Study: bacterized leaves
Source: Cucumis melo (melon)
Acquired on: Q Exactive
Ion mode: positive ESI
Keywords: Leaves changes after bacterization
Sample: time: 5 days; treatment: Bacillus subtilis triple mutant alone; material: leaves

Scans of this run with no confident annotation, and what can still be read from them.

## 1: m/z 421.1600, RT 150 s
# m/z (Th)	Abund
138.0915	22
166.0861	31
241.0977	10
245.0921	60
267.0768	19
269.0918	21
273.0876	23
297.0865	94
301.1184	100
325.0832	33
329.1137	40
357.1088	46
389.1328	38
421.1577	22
Reads as metal adduct ion. (p = 0.59)

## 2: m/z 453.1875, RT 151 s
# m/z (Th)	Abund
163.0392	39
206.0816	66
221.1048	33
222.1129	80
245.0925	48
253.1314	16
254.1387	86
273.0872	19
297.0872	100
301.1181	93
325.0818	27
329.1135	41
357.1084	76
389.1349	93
Tentative composition C21H29N2O9+. (p = 0.59).
Peak formulas, by exact mass: 163.0392 C9H7O3+ | 206.0816 C11H12NO3+ | 221.1048 C12H15NO3+• | 222.1129 C12H16NO3+ | 245.0925 C13H13N2O3+ | 253.1314 C13H19NO4+• | 254.1387 C13H20NO4+ | 273.0872 C14H13N2O4+ | 301.1181 C16H17N2O4+ | 357.1084 C18H17N2O6+ loss of C3H12O3 | 389.1349 C19H21N2O7+ loss of C2H8O2

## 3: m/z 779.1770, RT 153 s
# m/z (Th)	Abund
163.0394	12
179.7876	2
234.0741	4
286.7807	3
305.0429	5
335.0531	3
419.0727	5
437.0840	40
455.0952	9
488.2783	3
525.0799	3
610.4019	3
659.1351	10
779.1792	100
Tentatively Isovitexin 7-O-(6'''-caffeoyl)-glucopyranoside, O=C(C=Cc1ccc(O)c(O)c1)OCC1OC(Oc2cc3oc(-c4ccc(O)cc4)cc(=O)c3c(O)c2C2OC(CO)C(O)C(O)C2O)C(O)C(O)C1O or a related isomer (C36H36O18, [M+Na]+). Class: Flavonoids. (p = 0.52).
Peak formulas, by exact mass: 163.0394 C9H7O3+ | 305.0429 C16H10NaO5+ | 335.0531 C17H12NaO6+ | 419.0727 C21H16NaO8+ | 437.0840 C21H18NaO9+ | 455.0952 C21H20NaO10+ | 525.0799 C27H18NaO10+ | 659.1351 C32H28NaO14+ | 779.1792 C36H36NaO18+ (precursor)
Possible structures for C36H36O18 [M+Na]+ (probability): Isovitexin 7-O-(6'''-caffeoyl)-glucopyranoside, O=C(C=Cc1ccc(O)c(O)c1)OCC1OC(Oc2cc3oc(-c4ccc(O)cc4)cc(=O)c3c(O)c2C2OC(CO)C(O)C(O)C2O)C(O)C(O)C1O: 13% | O=C(C=Cc1ccc(O)c(O)c1)OCC1OC(OC2C(c3c(O)cc4oc(-c5ccc(O)cc5)cc(=O)c4c3O)OC(CO)C(O)C2O)C(O)C(O)C1O: 6% | not listed: 81%

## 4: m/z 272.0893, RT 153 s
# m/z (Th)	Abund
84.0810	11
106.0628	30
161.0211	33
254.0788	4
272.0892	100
C13H15NNaO4+; most likely C13H15NO4 as [M+Na]+. No structure assigned. (p = 0.78).
Peak formulas, by exact mass: 84.0810 C5H10N+ | 106.0628 C5H9NNa+ | 161.0211 C7H6NaO3+ | 254.0788 C13H13NNaO3+ loss of H2O | 272.0892 C13H15NNaO4+ (precursor)
Possible structures for C13H15NO4 [M+Na]+ (probability): 1-(3-hydroxybenzoyl)piperidine-2-carboxylic acid, O=C(O)C1CCCCN1C(=O)c1cccc(O)c1: 17% | not listed: 83%

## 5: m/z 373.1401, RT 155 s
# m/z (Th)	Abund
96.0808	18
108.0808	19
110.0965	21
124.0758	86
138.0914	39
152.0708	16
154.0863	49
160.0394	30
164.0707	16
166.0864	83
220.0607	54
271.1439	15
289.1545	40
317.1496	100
Reads as metal adduct ion. (p = 0.62)

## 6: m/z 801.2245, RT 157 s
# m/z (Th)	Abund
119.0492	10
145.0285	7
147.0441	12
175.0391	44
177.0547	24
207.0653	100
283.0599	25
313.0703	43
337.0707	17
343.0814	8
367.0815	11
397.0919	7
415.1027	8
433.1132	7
Tentatively 6'''-O-Sinapoylsaponarin, COc1cc(C=CC(=O)OCC2OC(Oc3cc4oc(-c5ccc(O)cc5)cc(=O)c4c(O)c3C3OC(CO)C(O)C(O)C3O)C(O)C(O)C2O)cc(OC)c1O or a related isomer (C38H40O19, [M+H]+). (p = 0.52).
Peak formulas, by exact mass: 119.0492 C8H7O+ | 145.0285 C9H5O2+ | 147.0441 C9H7O2+ | 175.0391 C10H7O3+ | 177.0547 C10H9O3+ | 207.0653 C11H11O4+ | 283.0599 C16H11O5+ | 313.0703 C17H13O6+ | 337.0707 C19H13O6+ | 343.0814 C18H15O7+ | 367.0815 C20H15O7+ | 397.0919 C21H17O8+ | 415.1027 C21H19O9+ | 433.1132 C21H21O10+
Possible structures for C38H40O19 [M+H]+ (probability): 6'''-O-Sinapoylsaponarin, COc1cc(C=CC(=O)OCC2OC(Oc3cc4oc(-c5ccc(O)cc5)cc(=O)c4c(O)c3C3OC(CO)C(O)C(O)C3O)C(O)C(O)C2O)cc(OC)c1O: 15% | 2''-O-(6-sinapoylglucosyl)isovitexin, COc1cc(C=CC(=O)OCC2OC(OC3C(c4c(O)cc5oc(-c6ccc(O)cc6)cc(=O)c5c4O)OC(CO)C(O)C3O)C(O)C(O)C2O)cc(OC)c1O: 9% | not listed: 76%

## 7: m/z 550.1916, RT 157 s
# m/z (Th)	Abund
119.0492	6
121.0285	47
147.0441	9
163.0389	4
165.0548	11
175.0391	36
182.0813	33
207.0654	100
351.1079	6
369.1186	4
C26H32NO12+; most likely C26H31NO12 as [M+H]+. No structure assigned. (p = 0.81).
Peak formulas, by exact mass: 119.0492 C8H7O+ | 121.0285 C7H5O2+ | 147.0441 C9H7O2+ | 163.0389 C9H7O3+ | 165.0548 C9H9O3+ | 175.0391 C10H7O3+ | 182.0813 C9H12NO3+ | 207.0654 C11H11O4+ | 351.1079 C17H19O8+ | 369.1186 C17H21O9+

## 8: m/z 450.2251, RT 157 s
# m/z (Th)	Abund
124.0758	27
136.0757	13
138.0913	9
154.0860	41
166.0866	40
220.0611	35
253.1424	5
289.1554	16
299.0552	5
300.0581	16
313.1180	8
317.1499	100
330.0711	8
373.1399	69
Tentative composition C22H32N3O7+. (p = 0.68).
Peak formulas, by exact mass: 124.0758 C7H10NO+ | 136.0757 C8H10NO+ | 138.0913 C8H12NO+ | 154.0860 C8H12NO2+ | 166.0866 C9H12NO2+ | 220.0611 C11H10NO4+ | 289.1554 C16H21N2O3+ | 317.1499 C17H21N2O4+ | 373.1399 C19H21N2O6+ loss of C3H11NO

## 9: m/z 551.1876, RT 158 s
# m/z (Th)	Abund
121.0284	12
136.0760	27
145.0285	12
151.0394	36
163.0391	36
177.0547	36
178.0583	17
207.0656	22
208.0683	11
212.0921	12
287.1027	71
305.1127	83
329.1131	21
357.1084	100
C25H31N2O12+; most likely C25H30N2O12 as [M+H]+. No structure assigned. (p = 0.84).
Peak formulas, by exact mass: 121.0284 C7H5O2+ | 136.0760 C8H10NO+ | 145.0285 C9H5O2+ | 151.0394 C8H7O3+ | 163.0391 C9H7O3+ | 177.0547 C10H9O3+ | 207.0656 C11H11O4+ | 212.0921 C10H14NO4+ | 287.1027 C15H15N2O4+ | 305.1127 C15H17N2O5+ | 329.1131 C17H17N2O5+ | 357.1084 C18H17N2O6+

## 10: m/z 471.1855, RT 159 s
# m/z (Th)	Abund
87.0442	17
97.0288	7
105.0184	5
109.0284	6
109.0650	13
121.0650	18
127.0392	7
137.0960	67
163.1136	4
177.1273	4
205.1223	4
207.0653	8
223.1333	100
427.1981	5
Tentative composition C22H31O11+. (p = 0.78).
Peak formulas, by exact mass: 87.0442 C4H7O2+ | 97.0288 C5H5O2+ | 105.0184 C3H5O4+ | 109.0284 C6H5O2+ | 109.0650 C7H9O+ | 121.0650 C8H9O+ | 127.0392 C6H7O3+ | 137.0960 C9H13O+ | 177.1273 C12H17O+ | 205.1223 C13H17O2+ | 207.0653 C11H11O4+ | 223.1333 C13H19O3+ | 427.1981 C21H31O9+ loss of CO2

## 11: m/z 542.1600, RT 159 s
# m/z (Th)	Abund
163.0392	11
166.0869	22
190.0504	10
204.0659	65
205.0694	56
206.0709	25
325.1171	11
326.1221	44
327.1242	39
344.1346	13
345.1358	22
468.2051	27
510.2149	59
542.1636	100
Fragments with one fitting formula: 166.0869 C9H12NO2+.

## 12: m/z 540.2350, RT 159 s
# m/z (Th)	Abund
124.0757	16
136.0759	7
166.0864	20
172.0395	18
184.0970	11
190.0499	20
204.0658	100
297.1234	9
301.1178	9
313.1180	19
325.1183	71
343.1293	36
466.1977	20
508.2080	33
Tentative composition C28H34N3O8+. (p = 0.66).
Peak formulas, by exact mass: 124.0757 C7H10NO+ | 136.0759 C8H10NO+ | 166.0864 C9H12NO2+ | 172.0395 C10H6NO2+ | 184.0970 C9H14NO3+ | 190.0499 C10H8NO3+ | 204.0658 C11H10NO3+ | 297.1234 C17H17N2O3+ | 301.1178 C16H17N2O4+ | 313.1180 C17H17N2O4+ | 325.1183 C18H17N2O4+ | 343.1293 C18H19N2O5+ | 466.1977 C25H28N3O6+ loss of C3H6O2 | 508.2080 C27H30N3O7+ loss of CH4O

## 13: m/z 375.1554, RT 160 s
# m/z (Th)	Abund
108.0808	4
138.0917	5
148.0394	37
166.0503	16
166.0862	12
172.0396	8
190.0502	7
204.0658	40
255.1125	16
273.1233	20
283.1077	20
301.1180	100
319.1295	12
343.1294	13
C19H23N2O6+; most likely C19H22N2O6 as [M+H]+. No structure assigned. (p = 0.86).
Peak formulas, by exact mass: 108.0808 C7H10N+ | 138.0917 C8H12NO+ | 148.0394 C8H6NO2+ | 166.0503 C8H8NO3+ | 166.0862 C9H12NO2+ | 172.0396 C10H6NO2+ | 190.0502 C10H8NO3+ | 204.0658 C11H10NO3+ | 255.1125 C15H15N2O2+ | 273.1233 C15H17N2O3+ | 283.1077 C16H15N2O3+ loss of C3H8O3 | 301.1180 C16H17N2O4+ loss of C3H6O2 | 319.1295 C16H19N2O5+ loss of C3H4O | 343.1294 C18H19N2O5+ loss of CH4O

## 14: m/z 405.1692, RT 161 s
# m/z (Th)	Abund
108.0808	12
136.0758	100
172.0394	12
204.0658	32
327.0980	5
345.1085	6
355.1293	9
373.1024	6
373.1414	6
Fragments with one fitting formula: 136.0758 C8H10NO+, 108.0808 C7H10N+. Commonly read as 136.0758 (tyrosine immonium), though other structures fit.

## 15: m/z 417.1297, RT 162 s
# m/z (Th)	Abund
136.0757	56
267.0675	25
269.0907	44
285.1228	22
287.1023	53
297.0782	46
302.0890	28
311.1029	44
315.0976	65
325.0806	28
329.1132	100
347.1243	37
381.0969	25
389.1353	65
Tentative composition C20H21N2O8+. (p = 0.50).
Peak formulas, by exact mass: 136.0757 C8H10NO+ | 269.0907 C12H15NO6+• | 285.1228 C16H17N2O3+ | 287.1023 C15H15N2O4+ | 302.0890 C15H14N2O5+• | 311.1029 C17H15N2O4+ | 315.0976 C16H15N2O5+ | 325.0806 C14H15NO8+• | 329.1132 C17H17N2O5+ loss of C3H4O3 | 347.1243 C17H19N2O6+ loss of C3H2O2 | 389.1353 C19H21N2O7+ loss of CO
